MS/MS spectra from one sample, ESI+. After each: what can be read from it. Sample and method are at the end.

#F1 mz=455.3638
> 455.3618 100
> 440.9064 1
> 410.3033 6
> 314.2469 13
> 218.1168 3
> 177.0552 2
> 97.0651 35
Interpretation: By mass alone: 97.0651 C6H9O+. Tentative formulas, best first: C29H47N2O2+, score 0.21. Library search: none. Retention 6.7 min.

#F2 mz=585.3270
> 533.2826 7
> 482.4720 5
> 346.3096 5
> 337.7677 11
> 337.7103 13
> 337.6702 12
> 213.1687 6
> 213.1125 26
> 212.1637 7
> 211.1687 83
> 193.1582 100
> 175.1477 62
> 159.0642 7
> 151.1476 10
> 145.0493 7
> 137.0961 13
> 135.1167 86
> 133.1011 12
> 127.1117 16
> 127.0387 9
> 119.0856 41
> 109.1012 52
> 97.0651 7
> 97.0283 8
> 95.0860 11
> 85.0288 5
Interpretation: By mass alone: 145.0493 C6H9O4+, 137.0961 C9H13O+, 135.1167 C10H15+, 133.1011 C10H13+, 127.1117 C8H15O+, 127.0387 C6H7O3+, 119.0856 C9H11+, 109.1012 C8H13+, 97.0651 C6H9O+, 97.0283 C5H5O2+, 85.0288 C4H5O2+. Tentative formulas, best first: C30H49O11+, score 0.36; C31H45N4O7+, score 0.11. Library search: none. Retention 6.7 min.

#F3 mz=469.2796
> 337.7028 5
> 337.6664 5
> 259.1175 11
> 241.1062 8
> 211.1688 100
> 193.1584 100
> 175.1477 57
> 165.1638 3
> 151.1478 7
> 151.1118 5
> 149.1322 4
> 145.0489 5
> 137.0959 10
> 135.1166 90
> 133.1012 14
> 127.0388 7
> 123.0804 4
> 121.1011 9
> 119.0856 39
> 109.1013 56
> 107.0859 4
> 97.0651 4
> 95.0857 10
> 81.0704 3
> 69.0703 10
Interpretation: By mass alone: 151.1478 C11H19+, 137.0959 C9H13O+, 135.1166 C10H15+, 133.1012 C10H13+, 127.0388 C6H7O3+, 121.1011 C9H13+, 119.0856 C9H11+, 109.1013 C8H13+, 95.0857 C7H11+, 69.0703 C5H9+. Tentative formulas, best first: C25H41O8+, score 0.46. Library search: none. Retention 6.8 min.

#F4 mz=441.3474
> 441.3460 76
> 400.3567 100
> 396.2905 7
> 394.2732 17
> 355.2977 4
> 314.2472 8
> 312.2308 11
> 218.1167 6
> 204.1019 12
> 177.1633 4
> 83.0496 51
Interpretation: Likely formula C28H44N2O2 ([M+H]+, ion C28H45N2O2+). Retention 6.7 min.

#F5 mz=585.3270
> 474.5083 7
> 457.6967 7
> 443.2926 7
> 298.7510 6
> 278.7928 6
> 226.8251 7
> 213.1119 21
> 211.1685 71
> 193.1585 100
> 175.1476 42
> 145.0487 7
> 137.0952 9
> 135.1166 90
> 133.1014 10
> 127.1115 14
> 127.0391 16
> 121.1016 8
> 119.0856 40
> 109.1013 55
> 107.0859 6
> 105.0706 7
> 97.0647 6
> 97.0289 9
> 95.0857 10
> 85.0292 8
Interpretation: By mass alone: 135.1166 C10H15+, 133.1014 C10H13+, 127.1115 C8H15O+, 127.0391 C6H7O3+, 121.1016 C9H13+, 119.0856 C9H11+, 109.1013 C8H13+, 107.0859 C8H11+, 97.0647 C6H9O+, 95.0857 C7H11+. Formula: undetermined. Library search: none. Retention 6.7 min.

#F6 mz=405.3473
> 405.3468 100 (C25H45N2O2+ precursor)
> 374.3033 7
> 361.3208 2
> 359.3444 2
> 314.2834 44 (C22H36N+)
> 285.2570 18 (C21H33+)
> 283.2413 3
> 229.1954 1
> 215.1792 2 (C16H23+)
> 203.1792 3 (C15H23+)
> 189.1643 2 (C14H21+)
> 177.1637 1
> 175.1481 3 (C13H19+)
> 163.1481 2
> 161.1325 3 (C12H17+)
> 159.1169 2 (C12H15+)
> 149.1327 5 (C11H17+)
> 147.1169 4 (C11H15+)
> 135.1167 5 (C10H15+)
> 133.1012 3 (C10H13+)
> 123.1165 2 (C9H15+)
> 121.1014 2 (C9H13+)
> 110.0966 2
> 109.1016 2 (C8H13+)
> 107.0853 1
> 95.0860 3 (C7H11+)
> 81.0707 3 (C6H9+)
> 70.0658 3 (C4H8N+)
Interpretation: Likely formula C25H44N2O2 ([M+H]+, ion C25H45N2O2+). Class: Steroids and steroid derivatives. Confidence 0.88. Retention 6.8 min.

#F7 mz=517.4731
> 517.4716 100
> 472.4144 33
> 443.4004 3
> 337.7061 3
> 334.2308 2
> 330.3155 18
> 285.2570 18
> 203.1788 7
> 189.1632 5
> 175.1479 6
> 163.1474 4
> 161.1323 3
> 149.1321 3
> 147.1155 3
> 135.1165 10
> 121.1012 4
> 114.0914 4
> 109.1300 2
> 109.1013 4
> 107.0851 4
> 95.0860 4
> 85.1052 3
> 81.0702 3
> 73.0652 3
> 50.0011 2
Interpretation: By mass alone: 161.1323 C12H17+, 149.1321 C11H17+, 135.1165 C10H15+, 121.1012 C9H13+, 114.0914 C6H12NO+, 109.1013 C8H13+, 107.0851 C8H11+, 81.0702 C6H9+, 73.0652 C4H9O+. Tentative formulas, best first: C33H61N2O2+, score 0.25. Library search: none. Retention 6.7 min.

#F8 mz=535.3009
> 535.2982 5 (C28H43N2O8+ precursor)
> 517.2896 5 (C28H41N2O7+)
> 445.2725 20
> 427.2227 3
> 319.2008 43 (C18H27N2O3+)
> 269.2217 13 (C15H29N2O2+)
> 265.1540 4
> 248.1274 24 (C14H18NO3+)
> 177.0543 100 (C10H9O3+)
> 145.0279 4 (C9H5O2+)
> 143.1542 5 (C8H19N2+)
> 126.1275 15 (C8H16N+)
> 72.0812 4 (C4H10N+)
Interpretation: Likely formula C28H42N2O8 ([M+H]+, ion C28H43N2O8+). Confidence 0.74. Retention 6.8 min.

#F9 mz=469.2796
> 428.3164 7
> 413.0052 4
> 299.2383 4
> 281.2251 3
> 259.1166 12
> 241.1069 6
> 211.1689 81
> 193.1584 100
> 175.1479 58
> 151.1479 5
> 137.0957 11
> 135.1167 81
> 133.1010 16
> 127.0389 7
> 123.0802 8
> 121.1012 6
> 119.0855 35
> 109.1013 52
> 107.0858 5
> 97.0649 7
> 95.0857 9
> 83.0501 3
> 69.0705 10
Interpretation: By mass alone: 151.1479 C11H19+, 137.0957 C9H13O+, 135.1167 C10H15+, 133.1010 C10H13+, 127.0389 C6H7O3+, 123.0802 C8H11O+, 121.1012 C9H13+, 119.0855 C9H11+, 109.1013 C8H13+, 97.0649 C6H9O+, 95.0857 C7H11+. Tentative formulas, best first: C25H41O8+, score 0.49. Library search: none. Retention 6.8 min.

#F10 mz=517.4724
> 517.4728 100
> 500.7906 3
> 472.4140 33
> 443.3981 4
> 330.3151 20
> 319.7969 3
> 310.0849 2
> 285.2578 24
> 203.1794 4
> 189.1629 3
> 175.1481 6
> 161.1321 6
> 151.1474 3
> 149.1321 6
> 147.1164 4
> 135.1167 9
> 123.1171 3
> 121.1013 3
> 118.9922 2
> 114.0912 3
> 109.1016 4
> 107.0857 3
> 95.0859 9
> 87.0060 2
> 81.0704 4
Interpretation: Precursor loses C2H7N to 472.4140. Tentative formulas, best first: C33H61N2O2+, score 0.59. The first would be C33H60N2O2 as [M+H]+. If C33H61N2O2+: fragment formulas: 472.4140 C31H54NO2+, 443.3981 C29H51N2O+, 330.3151 C23H40N+, 285.2578 C21H33+, 203.1794 C15H23+, 189.1629 C14H21+, 175.1481 C13H19+, 161.1321 C12H17+, 151.1474 C11H19+, 149.1321 C11H17+, 147.1164 C11H15+, 135.1167 C10H15+, 123.1171 C9H15+, 121.1013 C9H13+, 114.0912 C6H12NO+, 109.1016 C8H13+, 107.0857 C8H11+, 95.0859 C7H11+, 81.0704 C6H9+. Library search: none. Retention 6.8 min.

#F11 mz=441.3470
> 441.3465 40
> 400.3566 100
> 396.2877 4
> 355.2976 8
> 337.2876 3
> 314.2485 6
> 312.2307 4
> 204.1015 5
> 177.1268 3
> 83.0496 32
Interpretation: Likely formula C28H44N2O2 ([M+H]+, ion C28H45N2O2+). Some main peaks are unassigned, so the spectrum may be mixed. Retention 6.7 min.

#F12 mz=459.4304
> 459.4298 100 (C30H55N2O+ precursor)
> 428.3867 10
> 316.2986 24
> 285.2570 10 (C21H33+)
> 189.1625 2
> 177.0550 4
> 175.8792 2
> 175.1482 5 (C13H19+)
> 163.1472 3 (C12H19+)
> 161.1323 3 (C12H17+)
> 154.9297 2
> 149.1318 3 (C11H17+)
> 144.1381 4 (C8H18NO+)
> 135.1166 3 (C10H15+)
> 122.1504 2
> 121.1012 9 (C9H13+)
> 95.0855 3 (C7H11+)
> 81.8936 2
Interpretation: Tentative composition C30H55N2O+. Confidence 0.83. Retention 6.8 min.
Candidates, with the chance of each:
- C=C(C)C1CCC2(C)C(CCNC3C4CC(C)(C)CCC4(CO)CCC32C)C1(C)CCCN as [M+H]+ (9%)
- CC(CN)C1CCC2(CO)CCC3(C)C(CCC4C5(C)CCC(N)C(C)(C)C5CCC43C)C12 as [M+H]+ (5%)
- CC1(C)CCC2(CO)CCC3(C)C(NCCC4C5(C)CCCNC(C)(C)C5CCC43C)C2C1 as [M+H]+ (5%)
- CC(CCC(=O)NCCC[N+](C)(C)C)C1CCC2C3CCC4CCCCC4(C)C3CCC12C as [M]+ (4%)
- none of these (77%)

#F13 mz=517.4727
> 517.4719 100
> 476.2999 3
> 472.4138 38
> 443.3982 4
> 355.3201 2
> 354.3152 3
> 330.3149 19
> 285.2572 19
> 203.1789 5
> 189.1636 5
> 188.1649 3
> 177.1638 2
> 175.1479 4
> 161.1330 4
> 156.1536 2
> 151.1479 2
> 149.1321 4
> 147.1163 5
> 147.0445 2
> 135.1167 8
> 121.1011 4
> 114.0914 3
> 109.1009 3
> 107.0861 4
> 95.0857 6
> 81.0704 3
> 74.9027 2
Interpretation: By mass alone: 149.1321 C11H17+, 147.1163 C11H15+, 135.1167 C10H15+, 121.1011 C9H13+, 114.0914 C6H12NO+, 109.1009 C8H13+, 95.0857 C7H11+. Tentative formulas, best first: C33H61N2O2+, score 0.35. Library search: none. Retention 6.8 min.

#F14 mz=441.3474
> 441.3463 66 (C28H45N2O2+ precursor)
> 396.2890 9 (C26H38NO2+)
> 394.2728 16
> 314.2474 11 (C21H32NO+)
> 312.2317 22 (C21H30NO+)
> 218.1173 10 (C13H16NO2+)
> 204.1013 19 (C12H14NO2+)
> 177.1635 6 (C13H21+)
> 121.1010 4
> 83.0496 100 (C5H7O+)
> 55.0550 6 (C4H7+)
Interpretation: Likely formula C28H44N2O2 ([M+H]+, ion C28H45N2O2+). Confidence 0.88. Retention 6.7 min.
Candidates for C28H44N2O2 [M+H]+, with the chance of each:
- Pachysamine M, CC(C)=CC(=O)NC1=CCC2(C)C(CCC3C2CCC2(C)C3CCC2C(C)N(C)C)C1=O (17%)
- CC=C(C)C(=O)NC1=CCC2(C)C(CCC3C2CCC2(C)C3CCC2C(C)N(C)C)C1=O (16%)
- none of these (67%)

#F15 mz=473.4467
> 473.4459 100 (C31H57N2O+ precursor)
> 428.3880 26 (C29H50NO+)
> 388.4797 2
> 330.3148 17 (C23H40N+)
> 295.7376 1
> 285.2564 19
> 267.3250 1
> 229.1941 3 (C17H25+)
> 217.1941 2 (C16H25+)
> 215.1795 3 (C16H23+)
> 203.1786 4 (C15H23+)
> 189.1632 3 (C14H21+)
> 177.1635 1 (C13H21+)
> 175.1478 5 (C13H19+)
> 163.1477 4 (C12H19+)
> 161.1322 4 (C12H17+)
> 149.1319 4 (C11H17+)
> 147.1171 3 (C11H15+)
> 144.1379 9 (C8H18NO+)
> 135.1169 8 (C10H15+)
> 133.1007 1 (C10H13+)
> 123.1170 2 (C9H15+)
> 121.1009 4 (C9H13+)
> 109.1014 4 (C8H13+)
> 97.1018 1 (C7H13+)
> 95.0858 6 (C7H11+)
> 81.0704 3 (C6H9+)
Interpretation: Tentative composition C31H57N2O+. Confidence 0.51. Retention 6.7 min.

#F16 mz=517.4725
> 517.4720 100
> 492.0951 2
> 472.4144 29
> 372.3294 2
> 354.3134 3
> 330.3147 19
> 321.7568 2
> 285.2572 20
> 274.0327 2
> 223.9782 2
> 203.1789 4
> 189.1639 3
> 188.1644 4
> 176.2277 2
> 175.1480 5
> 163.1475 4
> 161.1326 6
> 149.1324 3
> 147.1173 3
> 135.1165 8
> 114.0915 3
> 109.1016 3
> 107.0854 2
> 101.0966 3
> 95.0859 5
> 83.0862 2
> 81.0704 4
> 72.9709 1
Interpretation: Precursor loses C2H7N to 472.4144. By mass alone: 161.1326 C12H17+, 149.1324 C11H17+, 135.1165 C10H15+, 114.0915 C6H12NO+, 109.1016 C8H13+, 107.0854 C8H11+, 95.0859 C7H11+. Tentative formulas, best first: C33H61N2O2+, score 0.45. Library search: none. Retention 6.8 min.

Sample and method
Source: Sarcococca ruscifolia
Instrument: Orbitrap Fusion
Study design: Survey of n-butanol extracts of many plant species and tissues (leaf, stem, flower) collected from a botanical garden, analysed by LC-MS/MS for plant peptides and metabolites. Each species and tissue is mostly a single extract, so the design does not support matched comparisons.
Setting: botanical garden, adult live plants
Material: stem
Data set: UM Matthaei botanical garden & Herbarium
